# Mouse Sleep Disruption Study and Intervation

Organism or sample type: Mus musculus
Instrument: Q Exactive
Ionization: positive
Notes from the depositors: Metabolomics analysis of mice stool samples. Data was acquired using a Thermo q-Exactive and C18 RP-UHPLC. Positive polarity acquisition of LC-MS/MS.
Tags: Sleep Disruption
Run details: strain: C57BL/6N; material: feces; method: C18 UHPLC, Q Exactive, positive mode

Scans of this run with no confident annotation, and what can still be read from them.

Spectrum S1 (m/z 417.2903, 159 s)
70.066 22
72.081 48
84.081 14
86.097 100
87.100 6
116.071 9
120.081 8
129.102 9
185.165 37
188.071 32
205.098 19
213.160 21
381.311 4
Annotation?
Fragments with one fitting formula: 120.081 C8H10N+, 116.071 C5H10NO2+, 86.097 C5H12N+, 84.081 C5H10N+, 72.081 C4H10N+, 70.066 C4H8N+.

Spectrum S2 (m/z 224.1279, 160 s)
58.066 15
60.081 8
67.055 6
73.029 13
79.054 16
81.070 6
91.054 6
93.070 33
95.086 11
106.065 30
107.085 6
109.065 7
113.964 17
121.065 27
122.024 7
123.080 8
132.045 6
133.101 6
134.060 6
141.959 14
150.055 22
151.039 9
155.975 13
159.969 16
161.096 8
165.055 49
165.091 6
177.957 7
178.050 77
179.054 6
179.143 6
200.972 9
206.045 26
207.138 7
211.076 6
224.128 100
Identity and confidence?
Tentative composition C12H18NO3+. Confidence 0.53.
Fragment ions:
m/z 58.066 C3H8N+
m/z 60.081 C3H10N+
m/z 67.055 C5H7+
m/z 73.029 C3H5O2+
m/z 79.054 C6H7+
m/z 81.070 C6H9+
m/z 91.054 C7H7+
m/z 93.070 C7H9+
m/z 95.086 C7H11+
m/z 106.065 C7H8N+
m/z 107.085 C8H11+
m/z 109.065 C7H9O+
m/z 121.065 C8H9O+
m/z 122.024 C6H4NO2+
m/z 123.080 C8H11O+
m/z 133.101 C10H13+ loss of C2H5NO3
m/z 134.060 C8H8NO+ loss of C4H10O2
m/z 150.055 C8H8NO2+ loss of C4H10O
m/z 151.039 C8H7O3+ loss of C4H11N
m/z 161.096 C11H13O+ loss of CH5NO2
m/z 165.055 C9H9O3+ loss of C3H9N
m/z 165.091 C10H13O2+ loss of C2H5NO
m/z 224.128 precursor

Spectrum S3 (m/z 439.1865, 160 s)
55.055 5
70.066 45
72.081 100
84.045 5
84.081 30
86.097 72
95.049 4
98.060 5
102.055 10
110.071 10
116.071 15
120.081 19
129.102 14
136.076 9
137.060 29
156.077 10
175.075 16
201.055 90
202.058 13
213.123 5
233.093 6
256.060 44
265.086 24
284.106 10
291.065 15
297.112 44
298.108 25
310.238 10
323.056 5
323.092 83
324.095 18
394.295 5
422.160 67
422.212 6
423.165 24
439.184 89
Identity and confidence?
Ion C24H27N2O6+, likely [M+H]+ of C24H26N2O6; structure open. Confidence 0.81.
Fragment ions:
m/z 55.055 C4H7+
m/z 70.066 C4H8N+
m/z 72.081 C4H10N+
m/z 84.045 C4H6NO+
m/z 84.081 C5H10N+
m/z 86.097 C5H12N+
m/z 95.049 C6H7O+
m/z 98.060 C5H8NO+
m/z 102.055 C4H8NO2+
m/z 116.071 C5H10NO2+
m/z 120.081 C8H10N+
m/z 129.102 C6H13N2O+
m/z 136.076 C8H10NO+
m/z 137.060 C8H9O2+
m/z 175.075 C11H11O2+
m/z 201.055 C12H9O3+
m/z 213.123 C10H17N2O3+
m/z 233.093 C12H13N2O3+
m/z 256.060 C14H10NO4+
m/z 265.086 C17H13O3+
m/z 284.106 C17H16O4+•
m/z 291.065 C18H11O4+
m/z 297.112 C18H17O4+
m/z 298.108 C17H16NO4+
m/z 323.056 C18H11O6+
m/z 323.092 C19H15O5+
m/z 422.160 C24H24NO6+ loss of NH3
m/z 439.184 precursor

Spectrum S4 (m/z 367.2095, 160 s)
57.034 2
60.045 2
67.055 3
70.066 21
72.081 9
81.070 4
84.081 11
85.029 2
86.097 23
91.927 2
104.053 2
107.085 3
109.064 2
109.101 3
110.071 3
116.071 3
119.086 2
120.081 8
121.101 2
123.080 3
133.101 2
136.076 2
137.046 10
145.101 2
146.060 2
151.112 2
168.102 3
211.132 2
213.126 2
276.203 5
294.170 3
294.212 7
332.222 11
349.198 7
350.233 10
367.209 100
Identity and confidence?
Ranked ion formulas (unconfirmed): C16H27N6O4+ (82% of fragment height). Neutral losses: H2O to 349.198. Fragments with one fitting formula: 145.101 C11H13+, 133.101 C10H13+, 121.101 C9H13+, 120.081 C8H10N+, 119.086 C9H11+, 116.071 C5H10NO2+, 110.071 C5H8N3+, 109.101 C8H13+, 107.085 C8H11+, 86.097 C5H12N+, 85.029 C4H5O2+, 84.081 C5H10N+, 81.070 C6H9+, 72.081 C4H10N+, 70.066 C4H8N+, 67.055 C5H7+, 60.045 C2H6NO+, 57.034 C3H5O+.

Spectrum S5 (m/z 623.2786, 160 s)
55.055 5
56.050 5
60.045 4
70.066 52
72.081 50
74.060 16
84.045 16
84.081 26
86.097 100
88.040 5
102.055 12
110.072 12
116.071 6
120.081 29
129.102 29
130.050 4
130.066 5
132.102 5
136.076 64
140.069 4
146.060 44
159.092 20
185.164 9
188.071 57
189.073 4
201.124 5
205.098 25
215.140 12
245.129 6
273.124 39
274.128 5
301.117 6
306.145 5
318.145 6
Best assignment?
Tentative composition C31H39N6O8+. A better scan would help confirm this. Confidence 0.69.
Fragment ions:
m/z 55.055 C4H7+
m/z 56.050 C3H6N+
m/z 60.045 C2H6NO+
m/z 70.066 C4H8N+
m/z 72.081 C4H10N+
m/z 74.060 C3H8NO+
m/z 84.045 C4H6NO+
m/z 84.081 C5H10N+
m/z 86.097 C5H12N+
m/z 88.040 C3H6NO2+
m/z 102.055 C4H8NO2+
m/z 110.072 C5H8N3+
m/z 116.071 C5H10NO2+
m/z 120.081 C8H10N+
m/z 129.102 C6H13N2O+
m/z 130.050 C5H8NO3+
m/z 130.066 C9H8N+
m/z 132.102 C6H14NO2+
m/z 136.076 C8H10NO+
m/z 146.060 C9H8NO+
m/z 159.092 C10H11N2+
m/z 188.071 C11H10NO2+
m/z 201.124 C9H17N2O3+
m/z 205.098 C11H13N2O2+
m/z 215.140 C10H19N2O3+
m/z 245.129 C14H17N2O2+
m/z 273.124 C15H17N2O3+
m/z 306.145 C15H20N3O4+
m/z 318.145 C16H20N3O4+

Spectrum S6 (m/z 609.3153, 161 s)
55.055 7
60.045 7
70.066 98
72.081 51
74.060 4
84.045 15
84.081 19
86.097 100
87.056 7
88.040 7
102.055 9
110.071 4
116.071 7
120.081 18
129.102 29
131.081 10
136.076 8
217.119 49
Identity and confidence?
Tentative composition C29H45N4O10+. A better scan would help confirm this. Confidence 0.51.
Fragment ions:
m/z 55.055 C4H7+
m/z 60.045 C2H6NO+
m/z 70.066 C4H8N+
m/z 72.081 C4H10N+
m/z 74.060 C3H8NO+
m/z 84.045 C4H6NO+
m/z 84.081 C5H10N+
m/z 86.097 C5H12N+
m/z 87.056 C3H7N2O+
m/z 88.040 C3H6NO2+
m/z 102.055 C4H8NO2+
m/z 110.071 C5H8N3+
m/z 116.071 C5H10NO2+
m/z 120.081 C8H10N+
m/z 129.102 C6H13N2O+
m/z 131.081 C5H11N2O2+
m/z 136.076 C8H10NO+
m/z 217.119 C9H17N2O4+

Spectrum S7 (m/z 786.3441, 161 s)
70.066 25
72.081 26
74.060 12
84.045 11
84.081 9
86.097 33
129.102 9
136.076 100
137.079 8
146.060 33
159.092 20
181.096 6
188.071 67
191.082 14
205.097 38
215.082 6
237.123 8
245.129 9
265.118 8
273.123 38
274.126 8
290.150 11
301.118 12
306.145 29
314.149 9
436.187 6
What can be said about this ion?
Fragments with one fitting formula: 159.092 C10H11N2+, 86.097 C5H12N+, 84.081 C5H10N+, 84.045 C4H6NO+, 74.060 C3H8NO+, 72.081 C4H10N+, 70.066 C4H8N+.

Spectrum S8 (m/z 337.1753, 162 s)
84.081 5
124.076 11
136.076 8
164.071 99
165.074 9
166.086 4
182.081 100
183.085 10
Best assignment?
Ion C17H25N2O5+, likely [M+H]+ of C17H24N2O5; structure open. A better scan would help confirm this. Confidence 0.78.
Fragment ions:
m/z 84.081 C5H10N+
m/z 124.076 C7H10NO+
m/z 136.076 C8H10NO+
m/z 164.071 C9H10NO2+
m/z 166.086 C9H12NO2+
m/z 182.081 C9H12NO3+
